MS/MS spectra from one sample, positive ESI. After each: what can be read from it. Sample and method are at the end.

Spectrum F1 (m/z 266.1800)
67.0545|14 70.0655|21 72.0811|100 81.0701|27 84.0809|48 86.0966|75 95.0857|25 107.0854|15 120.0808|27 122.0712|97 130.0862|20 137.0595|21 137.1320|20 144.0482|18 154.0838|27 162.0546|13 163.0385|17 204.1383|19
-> Small ions: 86.0966 C5H12N+, 72.0811 C4H10N+. Commonly read as 86.0966 (leucine or isoleucine immonium), though other structures fit. Elutes at 2.0 min.

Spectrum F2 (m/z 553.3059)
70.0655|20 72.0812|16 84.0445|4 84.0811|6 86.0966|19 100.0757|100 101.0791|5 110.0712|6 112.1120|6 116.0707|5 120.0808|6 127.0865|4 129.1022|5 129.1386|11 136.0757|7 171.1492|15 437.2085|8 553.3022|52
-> Ranked ion formulas (unconfirmed): C35H41N2O4+ (score 0.22, explains 90%); C27H45N4O6S+ (score 0.15, explains 96%). Small ions: 129.1386 C7H17N2+, 120.0808 C8H10N+, 116.0707 C5H10NO2+, 112.1120 C7H14N+, 86.0966 C5H12N+, 84.0811 C5H10N+, 72.0812 C4H10N+, 70.0655 C4H8N+. Commonly read as 86.0966 (leucine or isoleucine immonium), 70.0655 (proline immonium), though other structures fit. Elutes at 2.2 min.

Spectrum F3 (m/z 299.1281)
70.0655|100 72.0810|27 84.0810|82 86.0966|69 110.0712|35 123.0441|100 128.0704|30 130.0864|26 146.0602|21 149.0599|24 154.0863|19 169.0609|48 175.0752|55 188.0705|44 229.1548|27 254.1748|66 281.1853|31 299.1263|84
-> Small ions: 86.0966 C5H12N+, 84.0810 C5H10N+, 72.0810 C4H10N+, 70.0655 C4H8N+. Commonly read as 86.0966 (leucine or isoleucine immonium), 84.0810 (lysine or pipecolate immonium), 70.0655 (proline immonium), though other structures fit. Elutes at 2.1 min.

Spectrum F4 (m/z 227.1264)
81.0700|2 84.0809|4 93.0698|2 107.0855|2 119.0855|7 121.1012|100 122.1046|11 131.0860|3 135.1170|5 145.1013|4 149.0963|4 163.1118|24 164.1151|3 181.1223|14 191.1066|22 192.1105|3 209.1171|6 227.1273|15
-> C12H19O4+; most likely C12H18O4 as [M+H]+. No structure assigned. Elutes at 2.3 min.
Peak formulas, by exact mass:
  227.1273 C12H19O4+ precursor
  209.1171 C12H17O3+ loss of H2O
  191.1066 C12H15O2+ loss of 2 H2O
  181.1223 C11H17O2+ loss of CH2O2
  163.1118 C11H15O+ loss of CH2O2 + H2O
  149.0963 C10H13O+ loss of C2H6O3
  145.1013 C11H13+ loss of CH6O4
  135.1170 C10H15+ loss of C2H4O4
  121.1012 C9H13+ loss of C3H6O4
  119.0855 C9H11+ loss of C3H8O4
Candidates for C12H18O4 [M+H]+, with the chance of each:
  12-hydroxyjasmonic acid, O=C(O)CC1CCC(=O)C1CC=CCCO 0.14
  5-[4-(5-oxooxolan-2-yl)butyl]oxolan-2-one, O=C1CCC(CCCCC2CCC(=O)O2)O1 0.14
  not listed 0.72

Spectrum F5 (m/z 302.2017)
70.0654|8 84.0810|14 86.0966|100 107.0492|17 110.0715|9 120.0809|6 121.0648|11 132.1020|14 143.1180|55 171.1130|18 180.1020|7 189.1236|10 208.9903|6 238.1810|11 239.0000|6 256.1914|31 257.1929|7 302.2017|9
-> Small ions: 86.0966 C5H12N+, 84.0810 C5H10N+, 70.0654 C4H8N+. Commonly read as 86.0966 (leucine or isoleucine immonium), though other structures fit. Elutes at 2.3 min.

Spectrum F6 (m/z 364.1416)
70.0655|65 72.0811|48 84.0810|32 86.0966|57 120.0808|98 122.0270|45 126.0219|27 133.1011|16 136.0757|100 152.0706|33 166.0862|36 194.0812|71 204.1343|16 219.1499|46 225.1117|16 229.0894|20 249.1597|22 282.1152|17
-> Ion formula probably C18H22NO7+. A better scan would help confirm this. Elutes at 2.4 min.
Peak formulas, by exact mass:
  229.0894 C17H11N+•
  225.1117 C12H17O4+ loss of C6H5NO3
  194.0812 C10H12NO3+ loss of C8H10O4
  166.0862 C9H12NO2+ loss of C9H10O5
  152.0706 C8H10NO2+
  133.1011 C10H13+

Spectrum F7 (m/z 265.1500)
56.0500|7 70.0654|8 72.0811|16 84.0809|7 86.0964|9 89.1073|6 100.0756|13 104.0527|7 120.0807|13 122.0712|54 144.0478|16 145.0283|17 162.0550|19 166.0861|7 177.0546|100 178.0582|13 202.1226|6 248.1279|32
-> Small ions: 120.0807 C8H10N+, 89.1073 C4H13N2+, 86.0964 C5H12N+, 84.0809 C5H10N+, 72.0811 C4H10N+, 70.0654 C4H8N+, 56.0500 C3H6N+. Elutes at 1.8 min.

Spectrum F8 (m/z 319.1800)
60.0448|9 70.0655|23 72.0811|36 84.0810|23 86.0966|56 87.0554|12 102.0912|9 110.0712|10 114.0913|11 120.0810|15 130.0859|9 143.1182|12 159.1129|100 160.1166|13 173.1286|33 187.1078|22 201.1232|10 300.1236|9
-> Ranked ion formulas (unconfirmed): C13H27N4O3S+ (score 0.16, explains 96%). Small ions: 120.0810 C8H10N+, 87.0554 C3H7N2O+, 86.0966 C5H12N+, 84.0810 C5H10N+, 72.0811 C4H10N+, 70.0655 C4H8N+, 60.0448 C2H6NO+. Commonly read as 120.0810 (phenylalanine immonium), 86.0966 (leucine or isoleucine immonium), 84.0810 (lysine or pipecolate immonium), though other structures fit. Elutes at 1.8 min.

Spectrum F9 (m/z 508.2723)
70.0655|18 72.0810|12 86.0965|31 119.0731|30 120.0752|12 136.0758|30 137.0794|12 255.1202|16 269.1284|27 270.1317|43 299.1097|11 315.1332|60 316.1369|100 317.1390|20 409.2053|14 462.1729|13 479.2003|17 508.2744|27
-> Ion formula probably C22H39N5NaO7+. A better scan would help confirm this. Elutes at 2.1 min.
Peak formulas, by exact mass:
  508.2744 C22H39N5NaO7+ precursor
  299.1097 C12H20NaO7+
  136.0758 C8H10NO+
  119.0731 C8H9N+•
  86.0965 C5H12N+
  72.0810 C4H10N+
  70.0655 C4H8N+

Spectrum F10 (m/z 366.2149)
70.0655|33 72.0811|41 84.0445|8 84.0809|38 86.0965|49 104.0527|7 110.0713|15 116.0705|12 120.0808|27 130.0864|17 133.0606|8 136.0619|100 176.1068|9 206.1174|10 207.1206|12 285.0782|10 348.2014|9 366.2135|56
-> C17H28N5O4+; most likely C17H27N5O4 as [M+H]+. No structure assigned. Elutes at 2.3 min.
Peak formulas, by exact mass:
  366.2135 C17H28N5O4+ precursor
  348.2014 C17H26N5O3+ loss of H2O
  206.1174 C12H16NO2+ loss of C5H12N4O2
  176.1068 C11H14NO+ loss of C6H14N4O3
  136.0619 C5H6N5+
  133.0606 C4H9N2O3+
  130.0864 C6H12NO2+
  120.0808 C8H10N+
  116.0705 C5H10NO2+
  110.0713 C5H8N3+
  86.0965 C5H12N+
  84.0809 C5H10N+
  84.0445 C4H6NO+
  72.0811 C4H10N+
  70.0655 C4H8N+

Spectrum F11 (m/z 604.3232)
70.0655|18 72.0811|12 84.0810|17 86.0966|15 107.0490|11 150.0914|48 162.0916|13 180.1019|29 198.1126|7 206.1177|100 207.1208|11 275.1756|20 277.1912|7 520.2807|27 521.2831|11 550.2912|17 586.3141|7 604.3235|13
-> Ion formula probably C31H46N3O9+. Elutes at 2.3 min.
Peak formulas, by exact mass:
  604.3235 C31H46N3O9+ precursor
  586.3141 C31H44N3O8+ loss of H2O
  550.2912 C31H40N3O6+ loss of 3 H2O
  520.2807 C30H38N3O5+ loss of CH8O4
  277.1912 C16H25N2O2+
  275.1756 C16H23N2O2+
  206.1177 C12H16NO2+
  198.1126 C10H16NO3+
  180.1019 C10H14NO2+
  162.0916 C10H12NO+
  150.0914 C9H12NO+
  107.0490 C7H7O+
  86.0966 C5H12N+
  84.0810 C5H10N+
  72.0811 C4H10N+
  70.0655 C4H8N+
Candidates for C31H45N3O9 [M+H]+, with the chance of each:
  O=C(CCc1ccc(O)cc1)NCCCN(CCCCNCC(=O)C(O)C(O)C(O)CO)C(=O)CCc1ccc(O)cc1 (in silico) 0.14
  not listed 0.86

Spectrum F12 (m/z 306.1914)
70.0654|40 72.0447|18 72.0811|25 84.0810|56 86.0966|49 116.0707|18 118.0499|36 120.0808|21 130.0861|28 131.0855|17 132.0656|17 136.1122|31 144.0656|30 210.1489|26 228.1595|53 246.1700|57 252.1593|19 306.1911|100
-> C14H28NO6+; most likely C14H27NO6 as [M+H]+. No structure assigned. Elutes at 2.0 min.
Peak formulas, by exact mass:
  306.1911 C14H28NO6+ precursor
  252.1593 C14H22NO3+ loss of 3 H2O
  246.1700 C12H24NO4+ loss of C2H4O2
  228.1595 C12H22NO3+ loss of C2H6O3
  210.1489 C12H20NO2+ loss of C2H8O4
  144.0656 C6H10NO3+ loss of C8H18O3
  136.1122 C9H14N+ loss of C5H14O6
  132.0656 C5H10NO3+ loss of C9H18O3
  131.0855 C10H11+ loss of C4H17NO6
  130.0861 C6H12NO2+ loss of C8H16O4
  120.0808 C8H10N+ loss of C6H18O6
  118.0499 C4H8NO3+ loss of C10H20O3
  116.0707 C5H10NO2+ loss of C9H18O4
  86.0966 C5H12N+
  84.0810 C5H10N+
  72.0811 C4H10N+
  72.0447 C3H6NO+
  70.0654 C4H8N+

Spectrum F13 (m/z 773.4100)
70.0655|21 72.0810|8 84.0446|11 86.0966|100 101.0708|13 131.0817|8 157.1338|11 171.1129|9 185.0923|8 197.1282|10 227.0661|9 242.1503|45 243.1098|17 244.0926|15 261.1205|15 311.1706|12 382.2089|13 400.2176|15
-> Ion formula probably C32H57N10O12+. Elutes at 2.2 min.
Peak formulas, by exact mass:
  242.1503 C11H20N3O3+
  197.1282 C10H17N2O2+
  185.0923 C8H13N2O3+
  171.1129 C8H15N2O2+
  157.1338 C8H17N2O+
  131.0817 C5H11N2O2+
  101.0708 C4H9N2O+
  86.0966 C5H12N+
  84.0446 C4H6NO+
  72.0810 C4H10N+
  70.0655 C4H8N+

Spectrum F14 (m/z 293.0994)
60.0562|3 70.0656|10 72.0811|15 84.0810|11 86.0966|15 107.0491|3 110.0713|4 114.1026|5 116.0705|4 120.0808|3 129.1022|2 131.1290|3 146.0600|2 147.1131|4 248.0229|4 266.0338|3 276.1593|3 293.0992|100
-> Ranked ion formulas (unconfirmed): C11H13N6O4+ (score 0.16, explains 72%). Small ions: 131.1290 C5H15N4+, 120.0808 C8H10N+, 116.0705 C5H10NO2+, 86.0966 C5H12N+, 84.0810 C5H10N+, 72.0811 C4H10N+, 70.0656 C4H8N+. Commonly read as 120.0808 (phenylalanine immonium), 86.0966 (leucine or isoleucine immonium), 84.0810 (lysine or pipecolate immonium), though other structures fit. Elutes at 2.1 min.

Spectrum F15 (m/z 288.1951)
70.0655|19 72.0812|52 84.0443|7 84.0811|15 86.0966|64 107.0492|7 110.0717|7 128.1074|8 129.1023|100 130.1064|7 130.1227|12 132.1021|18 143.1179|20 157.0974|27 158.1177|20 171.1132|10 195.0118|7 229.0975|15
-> Small ions: 86.0966 C5H12N+, 84.0811 C5H10N+, 84.0443 C4H6NO+, 72.0812 C4H10N+, 70.0655 C4H8N+. Commonly read as 86.0966 (leucine or isoleucine immonium), 70.0655 (proline immonium), though other structures fit. Elutes at 1.9 min.

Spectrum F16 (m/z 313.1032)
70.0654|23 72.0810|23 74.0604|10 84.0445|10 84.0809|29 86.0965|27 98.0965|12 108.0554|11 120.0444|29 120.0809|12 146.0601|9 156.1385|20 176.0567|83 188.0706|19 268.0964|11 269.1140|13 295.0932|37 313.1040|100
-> Likely Pteroic acid, Nc1nc(O)c2nc(CNc3ccc(C(=O)O)cc3)cnc2n1 (C14H12N6O3, [M+H]+). Likely class: Pteridines and derivatives. Elutes at 2.0 min.
Peak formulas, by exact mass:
  313.1040 C14H13N6O3+ precursor
  295.0932 C14H11N6O2+ loss of H2O
  269.1140 C13H13N6O+ loss of CO2
  188.0706 C11H10NO2+ loss of C3H3N5O
  176.0567 C7H6N5O+ (piece *Cc1cnc2nc(N)nc(O)c2n1)
  146.0601 C9H8NO+ loss of C5H5N5O2
  120.0809 C8H10N+ loss of C6H3N5O3
  120.0444 C7H6NO+ loss of C7H7N5O2
  108.0554 C5H6N3+
  84.0445 C4H6NO+
  70.0654 C4H8N+
Candidates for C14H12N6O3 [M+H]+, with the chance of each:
  Pteroic acid, Nc1nc(O)c2nc(CNc3ccc(C(=O)O)cc3)cnc2n1 0.88
  not listed 0.12

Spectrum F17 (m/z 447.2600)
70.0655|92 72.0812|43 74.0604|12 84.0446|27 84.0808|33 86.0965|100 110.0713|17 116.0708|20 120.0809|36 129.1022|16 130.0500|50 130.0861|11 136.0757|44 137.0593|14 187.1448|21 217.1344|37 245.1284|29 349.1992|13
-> Ion formula probably C23H35N4O5+. This ion alone may not settle the call. Elutes at 2.5 min.
Peak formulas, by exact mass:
  349.1992 C20H29O5+ loss of C3H6N4
  245.1284 C14H17N2O2+
  217.1344 C13H17N2O+
  187.1448 C9H19N2O2+
  137.0593 C8H9O2+
  136.0757 C8H10NO+
  130.0861 C6H12NO2+
  130.0500 C5H8NO3+
  129.1022 C6H13N2O+
  120.0809 C8H10N+
  116.0708 C5H10NO2+
  110.0713 C5H8N3+
  86.0965 C5H12N+
  84.0808 C5H10N+
  84.0446 C4H6NO+
  74.0604 C3H8NO+
  72.0812 C4H10N+
  70.0655 C4H8N+

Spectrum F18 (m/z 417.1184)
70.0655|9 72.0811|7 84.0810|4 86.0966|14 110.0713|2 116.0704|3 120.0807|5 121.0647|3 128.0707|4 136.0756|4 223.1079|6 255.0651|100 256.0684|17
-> Precursor loses C6H10O5 to 255.0651. Small ions: 120.0807 C8H10N+, 86.0966 C5H12N+, 72.0811 C4H10N+, 70.0655 C4H8N+. Elutes at 2.3 min.

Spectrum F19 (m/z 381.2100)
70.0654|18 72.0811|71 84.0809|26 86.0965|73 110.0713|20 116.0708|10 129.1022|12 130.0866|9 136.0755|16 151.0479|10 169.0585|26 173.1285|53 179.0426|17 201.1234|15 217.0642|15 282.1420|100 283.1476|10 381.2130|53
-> C16H30N4NaO5+; most likely C16H30N4O5 as [M+Na]+. No structure assigned. Elutes at 1.9 min.
Peak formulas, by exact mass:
  381.2130 C16H30N4NaO5+ precursor
  282.1420 C11H21N3NaO4+ loss of C5H9NO
  201.1234 C9H17N2O3+ loss of C7H13N2NaO2
  179.0426 C6H8N2NaO3+
  173.1285 C8H17N2O2+
  169.0585 C5H10N2NaO3+
  151.0479 C5H8N2NaO2+
  136.0755 C8H10NO+
  130.0866 C6H12NO2+
  129.1022 C6H13N2O+
  116.0708 C5H10NO2+
  110.0713 C5H8N3+
  86.0965 C5H12N+
  84.0809 C5H10N+
  72.0811 C4H10N+
  70.0654 C4H8N+
Candidates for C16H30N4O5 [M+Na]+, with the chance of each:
  Ile-Gln-Val, CCC(C)C(N)C(=O)NC(CCC(N)=O)C(=O)NC(C(=O)O)C(C)C 0.14
  Leu-Gln-Val, CC(C)CC(N)C(=O)NC(CCC(N)=O)C(=O)NC(C(=O)O)C(C)C 0.03
  not listed 0.83

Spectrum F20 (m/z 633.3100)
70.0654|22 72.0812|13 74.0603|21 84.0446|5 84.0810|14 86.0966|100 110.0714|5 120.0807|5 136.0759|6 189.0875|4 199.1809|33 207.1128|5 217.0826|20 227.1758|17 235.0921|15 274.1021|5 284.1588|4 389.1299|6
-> Small ions: 86.0966 C5H12N+, 84.0810 C5H10N+, 84.0446 C4H6NO+, 74.0603 C3H8NO+, 72.0812 C4H10N+, 70.0654 C4H8N+. Commonly read as 86.0966 (leucine or isoleucine immonium), 70.0654 (proline immonium), though other structures fit. Elutes at 1.9 min.

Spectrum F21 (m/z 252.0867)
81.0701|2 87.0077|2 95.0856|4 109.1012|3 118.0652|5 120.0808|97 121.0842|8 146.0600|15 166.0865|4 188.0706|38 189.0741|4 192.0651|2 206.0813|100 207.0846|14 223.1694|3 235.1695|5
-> Likely n-carboxyacetyl-d-phenylalanine, O=C(O)CC(=O)NC(Cc1ccccc1)C(=O)O (C12H13NO5, [M+H]+). Likely class: Carboxylic acids and derivatives. Elutes at 2.3 min.
Peak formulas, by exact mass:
  206.0813 C11H12NO3+ loss of CH2O2
  188.0706 C11H10NO2+ loss of CH2O2 + H2O
  146.0600 C9H8NO+ loss of C3H6O4
  120.0808 C8H10N+ phenylalanine immonium
  118.0652 C8H8N+ loss of C4H6O5
  95.0856 C7H11+ loss of C5H3NO5
Candidates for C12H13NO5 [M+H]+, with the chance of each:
  n-carboxyacetyl-d-phenylalanine, O=C(O)CC(=O)NC(Cc1ccccc1)C(=O)O 0.74
  not listed 0.26

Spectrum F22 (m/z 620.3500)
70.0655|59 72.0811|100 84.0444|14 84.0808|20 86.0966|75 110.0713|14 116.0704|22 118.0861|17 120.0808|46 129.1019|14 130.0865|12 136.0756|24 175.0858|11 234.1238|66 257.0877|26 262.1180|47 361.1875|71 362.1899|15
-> Small ions: 120.0808 C8H10N+, 118.0861 C5H12NO2+, 116.0704 C5H10NO2+, 86.0966 C5H12N+, 84.0808 C5H10N+, 84.0444 C4H6NO+, 72.0811 C4H10N+, 70.0655 C4H8N+. Commonly read as 120.0808 (phenylalanine immonium), 86.0966 (leucine or isoleucine immonium), 84.0808 (lysine or pipecolate immonium), though other structures fit. Elutes at 2.4 min.

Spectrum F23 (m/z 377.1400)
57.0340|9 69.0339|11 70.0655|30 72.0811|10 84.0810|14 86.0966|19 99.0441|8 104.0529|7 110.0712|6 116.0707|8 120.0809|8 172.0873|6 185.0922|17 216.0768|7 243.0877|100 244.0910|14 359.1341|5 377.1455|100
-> Small ions: 120.0809 C8H10N+, 116.0707 C5H10NO2+, 86.0966 C5H12N+, 84.0810 C5H10N+, 72.0811 C4H10N+, 70.0655 C4H8N+, 57.0340 C3H5O+. Commonly read as 86.0966 (leucine or isoleucine immonium), 70.0655 (proline immonium), though other structures fit. Elutes at 2.1 min.

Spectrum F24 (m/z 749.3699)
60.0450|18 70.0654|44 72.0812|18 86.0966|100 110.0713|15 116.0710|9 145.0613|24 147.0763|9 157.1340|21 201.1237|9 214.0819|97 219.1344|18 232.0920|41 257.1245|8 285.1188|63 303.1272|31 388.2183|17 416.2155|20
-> Ion formula probably C30H53N8O14+. Elutes at 2.3 min.
Peak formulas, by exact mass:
  232.0920 C8H14N3O5+
  214.0819 C8H12N3O4+
  201.1237 C9H17N2O3+
  157.1340 C8H17N2O+
  147.0763 C5H11N2O3+
  145.0613 C5H9N2O3+
  116.0710 C5H10NO2+
  110.0713 C5H8N3+
  86.0966 C5H12N+
  72.0812 C4H10N+
  70.0654 C4H8N+
  60.0450 C2H6NO+

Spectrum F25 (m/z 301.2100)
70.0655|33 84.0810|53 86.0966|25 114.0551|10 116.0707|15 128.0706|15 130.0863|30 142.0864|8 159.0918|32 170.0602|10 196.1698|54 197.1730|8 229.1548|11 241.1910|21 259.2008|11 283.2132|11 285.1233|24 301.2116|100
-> C15H29N2O4+; most likely C15H28N2O4 as [M+H]+. No structure assigned. Elutes at 2.1 min.
Peak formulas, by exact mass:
  301.2116 C15H29N2O4+ precursor
  259.2008 C13H27N2O3+ loss of C2H2O
  241.1910 C13H25N2O2+ loss of C2H4O2
  229.1548 C11H21N2O3+ loss of C4H8O
  196.1698 C12H22NO+ loss of C3H7NO3
  159.0918 C10H11N2+ loss of C5H18O4
  142.0864 C7H12NO2+ loss of C8H17NO2
  130.0863 C6H12NO2+ loss of C9H17NO2
  128.0706 C6H10NO2+ loss of C9H19NO2
  116.0707 C5H10NO2+ loss of C10H19NO2
  114.0551 C5H8NO2+ loss of C10H21NO2
  86.0966 C5H12N+
  84.0810 C5H10N+
  70.0655 C4H8N+
Candidates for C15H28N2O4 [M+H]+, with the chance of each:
  CCCCCCC(=O)NCCCCC(NC(C)=O)C(=O)O (in silico) 0.15
  CCCCCCC(=O)NC(CCCCNC(C)=O)C(=O)O (in silico) 0.03
  not listed 0.82

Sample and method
Source: Mus musculus
Instrument: Q Exactive
Preparation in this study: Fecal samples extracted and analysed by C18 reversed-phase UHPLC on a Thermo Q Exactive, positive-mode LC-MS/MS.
Sample: strain: C57BL/6N; method: C18 RP UHPLC, Q Exactive, positive mode; time: day 4 of sleep disruption; material: feces; medium: regular chow diet; latitude and longitude as deposited: 42.06 N, 87.67 W; treatment: control (no sleep disruption)
Title: ONR MouseStudy
Keywords: Sleep Disruption
